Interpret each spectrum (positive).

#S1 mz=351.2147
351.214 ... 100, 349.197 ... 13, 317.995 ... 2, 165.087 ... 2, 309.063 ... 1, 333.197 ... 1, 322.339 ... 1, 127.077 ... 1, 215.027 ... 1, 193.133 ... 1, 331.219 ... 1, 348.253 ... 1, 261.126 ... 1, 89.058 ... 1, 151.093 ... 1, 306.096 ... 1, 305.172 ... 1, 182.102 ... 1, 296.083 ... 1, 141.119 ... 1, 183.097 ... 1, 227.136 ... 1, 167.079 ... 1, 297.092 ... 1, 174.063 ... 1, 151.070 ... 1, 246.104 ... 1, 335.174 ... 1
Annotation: Ion formula probably C18H32NaO5+. A better scan would help confirm this. Elutes at 3.2 min.

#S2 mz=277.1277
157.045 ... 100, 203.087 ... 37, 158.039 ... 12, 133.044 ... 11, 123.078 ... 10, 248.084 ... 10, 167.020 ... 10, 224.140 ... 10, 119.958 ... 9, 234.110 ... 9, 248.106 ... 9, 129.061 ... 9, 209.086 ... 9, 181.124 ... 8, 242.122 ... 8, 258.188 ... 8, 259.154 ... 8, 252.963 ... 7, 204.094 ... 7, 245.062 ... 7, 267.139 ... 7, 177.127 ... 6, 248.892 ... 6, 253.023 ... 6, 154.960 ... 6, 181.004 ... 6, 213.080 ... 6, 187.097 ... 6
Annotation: Composition C12H21O7+; not identified further. Some main peaks are unassigned, so the spectrum may be mixed. Elutes at 3.3 min.

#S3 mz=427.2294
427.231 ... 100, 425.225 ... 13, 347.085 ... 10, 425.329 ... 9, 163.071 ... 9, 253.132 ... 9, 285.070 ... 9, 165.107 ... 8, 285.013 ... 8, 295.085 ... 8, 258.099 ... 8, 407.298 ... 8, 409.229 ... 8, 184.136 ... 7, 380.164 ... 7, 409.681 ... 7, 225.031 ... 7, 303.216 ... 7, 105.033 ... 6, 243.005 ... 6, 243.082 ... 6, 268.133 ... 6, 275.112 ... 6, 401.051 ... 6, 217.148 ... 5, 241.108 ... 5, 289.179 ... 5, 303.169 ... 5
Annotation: Composition C20H36NaO8+; not identified further. Another ion of the same compound would help confirm this. Elutes at 3.4 min.

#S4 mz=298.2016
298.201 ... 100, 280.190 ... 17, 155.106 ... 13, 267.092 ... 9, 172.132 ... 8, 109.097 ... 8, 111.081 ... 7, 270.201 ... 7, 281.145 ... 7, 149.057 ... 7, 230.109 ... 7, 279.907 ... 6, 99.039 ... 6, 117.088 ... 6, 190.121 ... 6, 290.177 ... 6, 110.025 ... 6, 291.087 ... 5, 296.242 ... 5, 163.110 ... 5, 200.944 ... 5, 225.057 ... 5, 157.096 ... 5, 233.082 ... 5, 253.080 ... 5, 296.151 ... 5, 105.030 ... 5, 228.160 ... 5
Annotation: Neutral losses: H2O to 280.190. Ion formula probably C16H28NO4+. Elutes at 3.2 min.

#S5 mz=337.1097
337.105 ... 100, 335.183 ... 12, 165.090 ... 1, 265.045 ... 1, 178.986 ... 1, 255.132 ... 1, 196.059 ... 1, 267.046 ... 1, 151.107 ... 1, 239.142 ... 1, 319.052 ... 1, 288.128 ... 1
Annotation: Ion formula probably C20H17O5+. Possibly formed in the source. Elutes at 3.2 min.

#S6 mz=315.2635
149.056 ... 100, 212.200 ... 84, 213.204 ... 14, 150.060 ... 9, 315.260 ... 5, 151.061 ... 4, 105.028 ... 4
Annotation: Composition C17H35N2O3+; not identified further. A better scan would help confirm this. Some main peaks are unassigned, so the spectrum may be mixed. Elutes at 3.3 min.

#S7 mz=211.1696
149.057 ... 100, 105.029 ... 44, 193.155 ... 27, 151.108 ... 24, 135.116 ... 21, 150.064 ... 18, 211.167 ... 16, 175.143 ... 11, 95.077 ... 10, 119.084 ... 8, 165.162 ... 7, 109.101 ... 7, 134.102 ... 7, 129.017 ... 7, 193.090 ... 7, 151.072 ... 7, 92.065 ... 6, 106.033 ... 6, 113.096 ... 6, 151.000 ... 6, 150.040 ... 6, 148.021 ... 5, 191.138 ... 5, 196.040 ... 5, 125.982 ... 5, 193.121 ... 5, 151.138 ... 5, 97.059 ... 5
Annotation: Composition C13H23O2+; not identified further. A better scan would help confirm this. Some main peaks are unassigned, so the spectrum may be mixed. Elutes at 3.1 min.

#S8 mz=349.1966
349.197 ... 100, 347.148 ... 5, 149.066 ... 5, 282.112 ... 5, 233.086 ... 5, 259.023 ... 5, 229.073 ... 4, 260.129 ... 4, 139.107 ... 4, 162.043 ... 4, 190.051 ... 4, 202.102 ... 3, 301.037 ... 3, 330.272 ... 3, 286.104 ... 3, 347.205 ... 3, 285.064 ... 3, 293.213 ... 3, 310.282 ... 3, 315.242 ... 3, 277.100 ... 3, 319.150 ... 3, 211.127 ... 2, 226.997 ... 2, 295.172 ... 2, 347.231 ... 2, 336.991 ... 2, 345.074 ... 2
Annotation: Ion formula probably C20H29O5+. A better scan would help confirm this. Elutes at 3.1 min.

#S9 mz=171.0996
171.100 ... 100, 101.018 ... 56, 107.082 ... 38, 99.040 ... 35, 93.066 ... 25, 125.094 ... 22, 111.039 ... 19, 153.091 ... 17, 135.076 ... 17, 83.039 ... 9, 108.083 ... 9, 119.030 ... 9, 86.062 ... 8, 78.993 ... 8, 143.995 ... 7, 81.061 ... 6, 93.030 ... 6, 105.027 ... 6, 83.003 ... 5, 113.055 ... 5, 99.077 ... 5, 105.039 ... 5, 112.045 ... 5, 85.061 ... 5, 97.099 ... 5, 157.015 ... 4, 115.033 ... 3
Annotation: Neutral losses: CH2O2 to 125.094, CH2O2 + H2O to 107.082. Composition C9H15O3+; not identified further. A better scan would help confirm this. Some main peaks are unassigned, so the spectrum may be mixed. Elutes at 3.4 min.

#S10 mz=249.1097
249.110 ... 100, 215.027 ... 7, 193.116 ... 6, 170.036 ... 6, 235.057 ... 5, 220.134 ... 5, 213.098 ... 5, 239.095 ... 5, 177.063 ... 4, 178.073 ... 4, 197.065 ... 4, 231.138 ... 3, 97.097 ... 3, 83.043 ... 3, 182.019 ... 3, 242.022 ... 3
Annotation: Ion formula probably C12H18NaO4+. Another ion of the same compound would help confirm this. Elutes at 3.1 min.

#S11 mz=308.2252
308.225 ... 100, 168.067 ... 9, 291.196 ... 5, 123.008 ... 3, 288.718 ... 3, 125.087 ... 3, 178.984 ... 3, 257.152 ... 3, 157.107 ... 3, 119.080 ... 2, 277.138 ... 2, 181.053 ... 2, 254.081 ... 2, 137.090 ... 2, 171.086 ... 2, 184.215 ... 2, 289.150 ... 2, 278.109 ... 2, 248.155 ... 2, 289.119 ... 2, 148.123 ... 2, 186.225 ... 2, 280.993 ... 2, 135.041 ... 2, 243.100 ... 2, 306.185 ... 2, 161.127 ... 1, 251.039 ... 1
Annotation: Neutral losses: NH3 to 291.196. Low-mass fragments fit 119.080 C4H11N2O2+. No confident formula. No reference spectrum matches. Elutes at 3.3 min.

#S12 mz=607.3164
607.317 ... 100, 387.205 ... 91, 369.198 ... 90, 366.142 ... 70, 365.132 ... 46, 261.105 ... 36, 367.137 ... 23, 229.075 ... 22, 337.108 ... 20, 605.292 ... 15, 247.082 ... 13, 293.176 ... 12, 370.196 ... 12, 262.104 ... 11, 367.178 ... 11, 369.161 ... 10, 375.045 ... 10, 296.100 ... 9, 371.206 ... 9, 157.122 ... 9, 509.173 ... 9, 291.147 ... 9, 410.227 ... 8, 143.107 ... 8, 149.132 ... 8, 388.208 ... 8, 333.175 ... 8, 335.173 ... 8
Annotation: Ion formula probably C33H43N4O7+. A better scan would help confirm this. Estimated probability 0.70. Elutes at 3.4 min.

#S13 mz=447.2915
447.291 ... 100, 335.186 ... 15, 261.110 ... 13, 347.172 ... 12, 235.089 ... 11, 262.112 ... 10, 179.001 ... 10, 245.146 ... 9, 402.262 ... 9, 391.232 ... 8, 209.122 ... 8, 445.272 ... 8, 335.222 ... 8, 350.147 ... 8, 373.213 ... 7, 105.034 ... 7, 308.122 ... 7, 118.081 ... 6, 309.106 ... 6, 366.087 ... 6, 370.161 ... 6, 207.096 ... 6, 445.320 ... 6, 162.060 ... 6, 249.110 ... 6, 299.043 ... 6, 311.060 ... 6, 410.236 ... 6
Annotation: Ion formula probably C21H44NaO8+. Another ion of the same compound would help confirm this. Elutes at 3.4 min.

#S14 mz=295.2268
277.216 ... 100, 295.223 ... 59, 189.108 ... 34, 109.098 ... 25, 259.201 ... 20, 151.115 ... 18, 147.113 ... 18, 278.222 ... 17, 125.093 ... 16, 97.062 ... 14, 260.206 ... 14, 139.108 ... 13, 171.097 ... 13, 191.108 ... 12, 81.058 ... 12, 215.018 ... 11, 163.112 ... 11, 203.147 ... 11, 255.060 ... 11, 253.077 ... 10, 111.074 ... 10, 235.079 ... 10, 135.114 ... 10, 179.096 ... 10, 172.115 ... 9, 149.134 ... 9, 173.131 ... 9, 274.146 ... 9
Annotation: Neutral losses: H2O to 277.216. Composition C18H31O3+; not identified further. Some main peaks are unassigned, so the spectrum may be mixed. Elutes at 3.4 min.

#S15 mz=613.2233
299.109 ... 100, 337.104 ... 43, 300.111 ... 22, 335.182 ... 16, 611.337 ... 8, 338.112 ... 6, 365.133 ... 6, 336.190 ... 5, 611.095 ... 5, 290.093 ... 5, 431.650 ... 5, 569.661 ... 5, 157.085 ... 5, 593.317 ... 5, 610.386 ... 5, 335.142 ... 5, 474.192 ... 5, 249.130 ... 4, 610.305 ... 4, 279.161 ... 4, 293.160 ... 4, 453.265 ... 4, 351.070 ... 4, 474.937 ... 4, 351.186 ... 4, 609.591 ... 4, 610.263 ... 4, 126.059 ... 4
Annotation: Candidate ion formulas, none certain: C39H33O7+ 0.15. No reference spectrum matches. Elutes at 3.3 min.

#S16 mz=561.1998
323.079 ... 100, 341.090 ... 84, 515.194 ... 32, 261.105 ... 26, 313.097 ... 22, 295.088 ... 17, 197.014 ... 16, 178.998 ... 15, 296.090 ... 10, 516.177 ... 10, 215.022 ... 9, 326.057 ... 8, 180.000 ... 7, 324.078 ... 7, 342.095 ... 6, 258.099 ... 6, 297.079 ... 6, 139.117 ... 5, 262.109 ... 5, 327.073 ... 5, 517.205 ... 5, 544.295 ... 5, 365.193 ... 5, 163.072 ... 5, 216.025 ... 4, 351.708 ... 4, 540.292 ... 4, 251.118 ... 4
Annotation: Neutral losses: CH2O2 to 515.194. Ion formula probably C29H29F4N2O5+. A better scan would help confirm this. Estimated probability 0.70. Elutes at 3.4 min.

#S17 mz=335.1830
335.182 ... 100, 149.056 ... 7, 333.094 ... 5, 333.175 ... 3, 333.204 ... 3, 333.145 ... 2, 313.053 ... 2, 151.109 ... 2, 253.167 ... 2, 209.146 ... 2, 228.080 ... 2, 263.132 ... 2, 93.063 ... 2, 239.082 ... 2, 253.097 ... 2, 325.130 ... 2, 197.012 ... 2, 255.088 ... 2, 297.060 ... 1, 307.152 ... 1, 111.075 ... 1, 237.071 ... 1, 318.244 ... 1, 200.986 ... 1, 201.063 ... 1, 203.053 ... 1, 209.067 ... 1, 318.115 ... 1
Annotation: Neutral losses: C2H4 to 307.152. Ion formula probably C17H28NaO5+. Another ion of the same compound would help confirm this. Elutes at 3.3 min.

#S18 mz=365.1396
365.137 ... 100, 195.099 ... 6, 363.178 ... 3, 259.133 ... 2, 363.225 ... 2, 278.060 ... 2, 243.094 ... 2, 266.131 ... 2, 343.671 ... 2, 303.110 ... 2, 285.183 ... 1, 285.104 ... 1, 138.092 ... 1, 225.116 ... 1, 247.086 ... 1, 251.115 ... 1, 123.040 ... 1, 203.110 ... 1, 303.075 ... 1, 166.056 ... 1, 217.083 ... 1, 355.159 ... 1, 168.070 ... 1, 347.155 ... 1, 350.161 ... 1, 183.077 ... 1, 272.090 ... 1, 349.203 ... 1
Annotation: Neutral losses: SO3 to 285.183. Low-mass fragments fit 138.092 C8H12NO+. No confident formula. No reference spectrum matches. Elutes at 3.2 min.

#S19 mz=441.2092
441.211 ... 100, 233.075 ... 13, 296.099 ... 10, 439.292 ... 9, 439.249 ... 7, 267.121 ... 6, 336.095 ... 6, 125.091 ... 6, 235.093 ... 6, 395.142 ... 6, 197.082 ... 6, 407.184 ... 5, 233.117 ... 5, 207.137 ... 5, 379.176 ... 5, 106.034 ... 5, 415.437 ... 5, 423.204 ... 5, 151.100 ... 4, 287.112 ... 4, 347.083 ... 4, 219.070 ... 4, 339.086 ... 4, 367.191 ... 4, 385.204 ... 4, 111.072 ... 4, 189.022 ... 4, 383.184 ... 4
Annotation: Composition C20H34NaO9+; not identified further. A better scan would help confirm this. Elutes at 3.3 min.

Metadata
Species: Homo sapiens
MS platform: maXis
Study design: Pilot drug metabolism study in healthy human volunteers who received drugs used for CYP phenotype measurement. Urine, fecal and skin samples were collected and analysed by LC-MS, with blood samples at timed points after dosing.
Sample: clinical group: healthy; material: skin
Title: DrugMetabolism
Repository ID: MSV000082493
